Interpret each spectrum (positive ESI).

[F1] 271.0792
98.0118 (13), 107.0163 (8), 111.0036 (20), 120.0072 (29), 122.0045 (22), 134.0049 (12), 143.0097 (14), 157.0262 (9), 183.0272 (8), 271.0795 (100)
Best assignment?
Ion formula C10H16NaO7+; adduct and structure open. This ion alone may not settle the call. Observed at 217 s.

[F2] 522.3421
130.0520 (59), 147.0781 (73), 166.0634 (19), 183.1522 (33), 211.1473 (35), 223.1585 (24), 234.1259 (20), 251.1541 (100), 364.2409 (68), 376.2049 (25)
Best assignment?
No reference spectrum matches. No confident formula. Observed at 286 s.

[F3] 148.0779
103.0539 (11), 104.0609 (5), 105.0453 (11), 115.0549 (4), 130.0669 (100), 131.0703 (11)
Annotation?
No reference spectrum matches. No confident formula. Mass differences fit H2O to 130.0669. Observed at 286 s.

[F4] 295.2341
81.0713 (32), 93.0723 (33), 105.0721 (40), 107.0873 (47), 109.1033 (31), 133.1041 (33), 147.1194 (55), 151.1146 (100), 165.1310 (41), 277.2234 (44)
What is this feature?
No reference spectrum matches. No confident formula. Mass differences fit H2O to 277.2234. Observed at 312 s.

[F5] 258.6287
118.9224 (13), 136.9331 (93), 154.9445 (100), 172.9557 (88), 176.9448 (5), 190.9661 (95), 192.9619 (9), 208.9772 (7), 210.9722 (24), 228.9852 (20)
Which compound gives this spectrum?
Reads as inorganic or metal-containing ion. (p = 0.80). Observed at 407 s.

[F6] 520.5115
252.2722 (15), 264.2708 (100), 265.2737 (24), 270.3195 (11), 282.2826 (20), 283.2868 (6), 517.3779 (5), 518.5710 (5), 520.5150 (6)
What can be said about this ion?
Tentative composition C34H66NO2+. This ion alone may not settle the call. Observed at 684 s.

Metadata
Source given for the study: food metagenome
Mass spectrometer: maXis
Run details: food category: food_source_plant; material: Hummus; setting: solid material, frozen; method: C18 reverse phase UHPLC, ESI positive, Bruker maXis impact HD; extract: ethanol-water (19:1)
Title: GFOP - Food - Beverage - Data set 1
Keywords: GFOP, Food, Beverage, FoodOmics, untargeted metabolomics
